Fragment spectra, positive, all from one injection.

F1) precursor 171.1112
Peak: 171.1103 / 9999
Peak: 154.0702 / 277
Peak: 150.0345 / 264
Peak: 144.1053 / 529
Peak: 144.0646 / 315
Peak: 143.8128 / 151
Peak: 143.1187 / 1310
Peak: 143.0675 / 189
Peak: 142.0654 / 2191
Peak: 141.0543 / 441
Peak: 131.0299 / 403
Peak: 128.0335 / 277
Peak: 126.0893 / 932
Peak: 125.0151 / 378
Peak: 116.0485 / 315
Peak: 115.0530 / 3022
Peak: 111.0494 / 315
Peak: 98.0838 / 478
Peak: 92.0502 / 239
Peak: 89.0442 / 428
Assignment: Losses from the precursor: CH3NO to 126.0893. tR 50 s.

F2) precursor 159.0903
Peak: 159.0903 / 9999 = C10H11N2+ (precursor)
Peak: 145.9340 / 114
Peak: 142.0659 / 1204
Peak: 141.9568 / 124
Peak: 139.9659 / 90
Peak: 135.9679 / 149
Peak: 135.9439 / 99
Peak: 133.0849 / 199
Peak: 132.0798 / 2949 = C9H10N+
Peak: 132.0412 / 129
Peak: 130.0635 / 990 = C9H8N+
Peak: 125.0049 / 269
Peak: 118.0646 / 90
Peak: 117.0531 / 313
Peak: 115.0551 / 458
Peak: 110.0596 / 139
Peak: 106.9868 / 95
Peak: 106.0662 / 109
Peak: 93.0511 / 119
Peak: 90.9477 / 90
Peak: 81.0438 / 109
Assignment: Tentative composition C10H11N2+. This scan alone may not settle the call. tR 52 s.
Candidates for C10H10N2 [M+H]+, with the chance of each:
0.14 1,2,3,4-tetrahydropyrrolo[2,3-b]indole, c1ccc2c3c([nH]c2c1)NCC3
0.86 none of these

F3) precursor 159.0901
Peak: 159.0901 / 9999 = C10H11N2+ (precursor)
Peak: 153.9556 / 130
Peak: 143.0662 / 107
Peak: 142.0636 / 130 = C10H8N+
Peak: 139.9605 / 160
Peak: 133.0815 / 153
Peak: 132.0790 / 1960 = C9H10N+
Peak: 132.0499 / 221
Peak: 130.0635 / 1495 = C9H8N+
Peak: 127.9947 / 198
Peak: 117.0558 / 961 = C8H7N+•
Peak: 116.9800 / 252
Peak: 116.0486 / 214 = C8H6N+
Peak: 115.0511 / 122
Peak: 106.9924 / 267
Peak: 98.0658 / 267
Peak: 97.9659 / 160
Peak: 79.0057 / 351
Assignment: Ion C10H11N2+, likely [M+H]+ of C10H10N2; structure open. Class: Indoles and derivatives. tR 53 s.
Candidates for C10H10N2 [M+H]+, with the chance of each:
0.39 1,2,3,4-tetrahydropyrrolo[2,3-b]indole, c1ccc2c3c([nH]c2c1)NCC3
0.10 3-(aziridin-2-yl)-1H-indole, c1ccc2c(C3CN3)c[nH]c2c1
0.06 2-(1H-indol-3-yl)ethanimine, N=CCc1c[nH]c2ccccc12
0.45 none of these

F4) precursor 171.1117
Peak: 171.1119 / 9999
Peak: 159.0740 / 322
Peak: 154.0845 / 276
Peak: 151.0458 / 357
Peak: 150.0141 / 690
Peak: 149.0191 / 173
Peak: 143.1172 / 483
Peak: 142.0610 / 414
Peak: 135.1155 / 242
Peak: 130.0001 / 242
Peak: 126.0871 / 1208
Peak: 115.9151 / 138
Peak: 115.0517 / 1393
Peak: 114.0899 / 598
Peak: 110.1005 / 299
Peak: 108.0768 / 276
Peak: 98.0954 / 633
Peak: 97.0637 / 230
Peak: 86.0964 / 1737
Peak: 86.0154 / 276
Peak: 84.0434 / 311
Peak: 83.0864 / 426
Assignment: The ion is C8H15N2O2+. This scan alone may not settle the call. tR 54 s.

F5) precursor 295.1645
Peak: 295.1637 / 815 = C15H23N2O4+ (precursor)
Peak: 291.0860 / 241
Peak: 277.1170 / 1164
Peak: 249.1570 / 272
Peak: 238.0852 / 235
Peak: 182.0782 / 1340 = C9H12NO3+
Peak: 177.0993 / 604 = C10H13N2O+
Peak: 166.0851 / 779 = C9H12NO2+
Peak: 166.0597 / 223
Peak: 165.0458 / 265
Peak: 159.0727 / 181
Peak: 155.1164 / 199
Peak: 140.0829 / 181
Peak: 136.0735 / 845 = C8H10NO+
Peak: 120.0782 / 1104
Peak: 119.0464 / 308
Peak: 110.0688 / 326
Peak: 87.0971 / 724
Peak: 86.0951 / 9999 = C5H12N+
Peak: 86.0604 / 290
Peak: 84.0834 / 217
Peak: 84.0460 / 199
Assignment: Tentatively H-Leu-Tyr-OH, CC(C)CC(N)C(=O)NC(Cc1ccc(O)cc1)C(=O)O or a related isomer (C15H22N2O4, [M+H]+). Class: Carboxylic acids and derivatives. tR 56 s.
Candidates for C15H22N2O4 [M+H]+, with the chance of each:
0.64 H-Leu-Tyr-OH, CC(C)CC(N)C(=O)NC(Cc1ccc(O)cc1)C(=O)O
0.12 Ile-Tyr, CCC(C)C(N)C(=O)NC(Cc1ccc(O)cc1)C(=O)O
0.24 none of these

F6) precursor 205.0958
Peak: 189.0730 / 1639
Peak: 188.0689 / 9999 = C11H10NO2+
Peak: 181.0495 / 526
Peak: 171.0589 / 317
Peak: 170.0512 / 333
Peak: 160.0769 / 317
Peak: 159.0901 / 1121 = C10H11N2+ tryptophan immonium
Peak: 156.0830 / 1415
Peak: 155.0751 / 1400
Peak: 154.0387 / 371
Peak: 146.0573 / 2954 = C9H8NO+
Peak: 144.0792 / 1207 = C10H10N+
Peak: 143.0723 / 495
Peak: 142.0623 / 402
Peak: 132.0764 / 1207
Peak: 130.0641 / 572 = C9H8N+ indolylmethyl (quinolinium)
Peak: 128.0873 / 325
Peak: 120.0836 / 394
Peak: 118.0630 / 2158 = C8H8N+ from *c1c[nH]c2ccccc12
Peak: 117.0549 / 626
Peak: 115.0506 / 998
Peak: 99.0527 / 402
Assignment: Likely Tryptophan, NC(Cc1c[nH]c2ccccc12)C(=O)O (C11H12N2O2, [M+H]+). Class: Indoles and derivatives. tR 58 s.
Candidates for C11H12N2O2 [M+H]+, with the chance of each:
0.89 Tryptophan, NC(Cc1c[nH]c2ccccc12)C(=O)O
0.11 none of these

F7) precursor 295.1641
Peak: 285.0632 / 219
Peak: 277.1173 / 839
Peak: 237.0997 / 360
Peak: 204.1178 / 290
Peak: 183.0876 / 345
Peak: 182.0797 / 1301 = C9H12NO3+
Peak: 177.0946 / 212
Peak: 165.0524 / 447 = C9H9O3+
Peak: 164.0406 / 321
Peak: 150.0778 / 212
Peak: 136.0721 / 1230
Peak: 130.0497 / 447 = C5H8NO3+
Peak: 129.1017 / 454 = C6H13N2O+
Peak: 123.0440 / 447
Peak: 121.0855 / 274
Peak: 120.0785 / 1199
Peak: 114.0406 / 212
Peak: 112.0859 / 212
Peak: 108.0548 / 227
Peak: 88.0383 / 212
Peak: 87.0978 / 1379
Peak: 86.0950 / 9999 = C5H12N+
Assignment: Tentatively H-Leu-Tyr-OH, CC(C)CC(N)C(=O)NC(Cc1ccc(O)cc1)C(=O)O or a related isomer (C15H22N2O4, [M+H]+). Class: Carboxylic acids and derivatives. tR 58 s.
Candidates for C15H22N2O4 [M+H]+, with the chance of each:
0.64 H-Leu-Tyr-OH, CC(C)CC(N)C(=O)NC(Cc1ccc(O)cc1)C(=O)O
0.12 Ile-Tyr, CCC(C)C(N)C(=O)NC(Cc1ccc(O)cc1)C(=O)O
0.24 none of these

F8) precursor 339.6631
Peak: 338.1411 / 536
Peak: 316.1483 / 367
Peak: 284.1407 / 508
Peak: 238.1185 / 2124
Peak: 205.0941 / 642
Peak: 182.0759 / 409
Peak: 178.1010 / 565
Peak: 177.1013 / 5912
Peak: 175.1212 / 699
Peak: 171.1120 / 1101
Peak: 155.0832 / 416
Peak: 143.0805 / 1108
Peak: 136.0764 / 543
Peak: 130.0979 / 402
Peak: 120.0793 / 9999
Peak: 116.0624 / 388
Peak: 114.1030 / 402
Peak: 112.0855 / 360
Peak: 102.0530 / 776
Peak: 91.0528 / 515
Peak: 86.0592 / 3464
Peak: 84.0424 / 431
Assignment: Fragments with one fitting formula: 102.0530 C4H8NO2+, 91.0528 C7H7+, 86.0592 C4H8NO+. tR 60 s.

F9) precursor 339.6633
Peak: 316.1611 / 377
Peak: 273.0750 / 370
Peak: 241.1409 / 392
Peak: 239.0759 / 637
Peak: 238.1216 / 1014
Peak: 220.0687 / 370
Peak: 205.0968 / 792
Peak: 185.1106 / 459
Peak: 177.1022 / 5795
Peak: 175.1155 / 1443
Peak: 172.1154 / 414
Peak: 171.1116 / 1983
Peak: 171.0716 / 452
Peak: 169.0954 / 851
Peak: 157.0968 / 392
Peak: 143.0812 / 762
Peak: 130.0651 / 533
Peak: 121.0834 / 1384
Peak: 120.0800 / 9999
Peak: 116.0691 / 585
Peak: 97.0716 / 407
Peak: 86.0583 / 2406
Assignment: Fragments with one fitting formula: 116.0691 C5H10NO2+, 86.0583 C4H8NO+. tR 61 s.

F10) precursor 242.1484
Peak: 242.1454 / 735 = C11H20N3O3+ (precursor)
Peak: 231.0728 / 763
Peak: 226.1256 / 1362
Peak: 225.1195 / 9999 = C11H17N2O3+
Peak: 221.1417 / 1090
Peak: 216.0826 / 735
Peak: 212.1063 / 654
Peak: 199.1858 / 681
Peak: 198.1335 / 627
Peak: 197.1264 / 8500 = C10H17N2O2+
Peak: 185.0822 / 709
Peak: 157.1038 / 1254
Peak: 155.0759 / 1035
Peak: 143.0479 / 627
Peak: 132.1090 / 654
Peak: 129.0614 / 1988
Peak: 121.0930 / 845
Peak: 110.0695 / 735 = C5H8N3+
Peak: 98.0238 / 845 = C4H4NO2+
Peak: 86.0970 / 2425
Peak: 84.0792 / 709 = C5H10N+
Peak: 84.0433 / 4196 = C4H6NO+
Assignment: Ion C11H20N3O3+, likely [M+H]+ of C11H19N3O3; structure open. This scan alone may not settle the call. tR 64 s.

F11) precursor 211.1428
Peak: 211.1419 / 9999 = C11H19N2O2+ (precursor)
Peak: 201.0989 / 737
Peak: 195.1016 / 769
Peak: 192.9181 / 577
Peak: 185.0911 / 673
Peak: 183.1435 / 865
Peak: 178.0324 / 865
Peak: 175.1196 / 673
Peak: 172.1355 / 1218
Peak: 171.1163 / 1025
Peak: 168.0871 / 929 = C8H12N2O2+•
Peak: 155.1475 / 833
Peak: 153.1024 / 801
Peak: 138.1277 / 1153
Peak: 129.1005 / 2885 = C6H13N2O+
Peak: 120.0778 / 801
Peak: 114.0867 / 609
Peak: 113.0375 / 737 = C9H5+
Peak: 110.0587 / 737 = C6H8NO+
Peak: 98.0611 / 769
Peak: 86.0947 / 5673 = C5H12N+
Peak: 84.0798 / 4357 = C5H10N+
Assignment: The ion is C11H19N2O2+. This scan alone may not settle the call. tR 65 s.
Candidates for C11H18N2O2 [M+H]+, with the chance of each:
0.23 Cyclo(proline-leucine), CC(C)CC1NC(=O)C2CCCN2C1=O
0.06 CCCC1NC(=O)C2CC(C)CN2C1=O
0.71 none of these

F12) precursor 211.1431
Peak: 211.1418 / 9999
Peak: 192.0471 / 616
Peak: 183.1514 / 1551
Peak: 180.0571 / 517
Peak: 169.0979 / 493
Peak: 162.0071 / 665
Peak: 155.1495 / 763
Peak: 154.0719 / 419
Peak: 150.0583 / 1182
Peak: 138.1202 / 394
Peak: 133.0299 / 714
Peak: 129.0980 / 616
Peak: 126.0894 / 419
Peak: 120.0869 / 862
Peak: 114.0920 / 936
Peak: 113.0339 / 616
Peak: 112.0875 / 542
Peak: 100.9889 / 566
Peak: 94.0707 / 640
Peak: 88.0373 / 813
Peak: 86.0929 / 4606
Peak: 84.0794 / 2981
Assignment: The ion is C11H19N2O2+. This scan alone may not settle the call. tR 67 s.

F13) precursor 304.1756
Peak: 304.1755 / 9999 = C15H22N5O2+ (precursor)
Peak: 287.1430 / 690
Peak: 246.1290 / 810
Peak: 245.1276 / 6479 = C14H17N2O2+
Peak: 240.1170 / 660
Peak: 217.1289 / 2090 = C11H15N5+•
Peak: 200.1064 / 1999
Peak: 199.1809 / 1240
Peak: 189.1202 / 820
Peak: 176.0901 / 590 = C8H10N5+
Peak: 175.0873 / 620
Peak: 172.1099 / 1150 = C12H14N+
Peak: 170.0928 / 810
Peak: 170.0568 / 530
Peak: 159.0912 / 510
Peak: 144.0786 / 570 = C10H10N+
Peak: 130.0614 / 750
Peak: 120.0802 / 1200
Peak: 118.0612 / 510
Peak: 98.0598 / 1090 = C5H8NO+
Peak: 86.0951 / 2900 = C5H12N+
Peak: 84.0815 / 930
Assignment: Tentative composition C15H22N5O2+. tR 67 s.
Candidates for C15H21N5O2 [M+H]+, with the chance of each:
0.38 N=C(N)NCCCC1NC(=O)C(Cc2ccccc2)NC1=O
0.62 none of these

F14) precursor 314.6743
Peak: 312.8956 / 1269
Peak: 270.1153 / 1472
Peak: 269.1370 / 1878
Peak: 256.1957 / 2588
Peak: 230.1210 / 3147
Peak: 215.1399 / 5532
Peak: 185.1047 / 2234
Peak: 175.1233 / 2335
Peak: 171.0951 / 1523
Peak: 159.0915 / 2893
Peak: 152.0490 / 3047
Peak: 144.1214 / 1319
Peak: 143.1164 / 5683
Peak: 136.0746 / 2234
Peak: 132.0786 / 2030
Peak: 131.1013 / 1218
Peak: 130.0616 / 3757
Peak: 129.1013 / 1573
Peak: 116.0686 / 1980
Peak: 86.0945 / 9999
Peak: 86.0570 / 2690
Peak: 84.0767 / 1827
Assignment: Fragments with one fitting formula: 86.0945 C5H12N+. tR 68 s.

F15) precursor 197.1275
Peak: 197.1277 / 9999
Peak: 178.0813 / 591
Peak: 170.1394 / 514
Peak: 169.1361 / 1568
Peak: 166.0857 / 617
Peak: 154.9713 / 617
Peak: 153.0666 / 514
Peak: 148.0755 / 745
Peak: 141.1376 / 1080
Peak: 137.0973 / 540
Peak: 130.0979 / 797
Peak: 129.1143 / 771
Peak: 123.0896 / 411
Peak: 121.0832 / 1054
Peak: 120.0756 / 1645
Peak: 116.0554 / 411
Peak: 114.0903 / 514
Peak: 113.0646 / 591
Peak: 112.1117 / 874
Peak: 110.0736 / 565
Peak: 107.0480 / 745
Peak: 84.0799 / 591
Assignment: Tentative composition C10H17N2O2+. This scan alone may not settle the call. tR 68 s.

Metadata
Species named by the depositors: Homo sapiens
Mass spectrometer: maXis
Preparation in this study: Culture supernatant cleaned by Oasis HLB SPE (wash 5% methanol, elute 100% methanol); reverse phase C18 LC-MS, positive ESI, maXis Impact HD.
Run details: medium: brain heart infusion broth; strain: Bacteroides fragilis CL07T12C05; setting: anaerobic; material: culture supernatant; extract: SPE, 100% methanol elution; method: C18 reverse phase, positive ESI, maXis Impact HD
Study: HMP cultures full set
Accession: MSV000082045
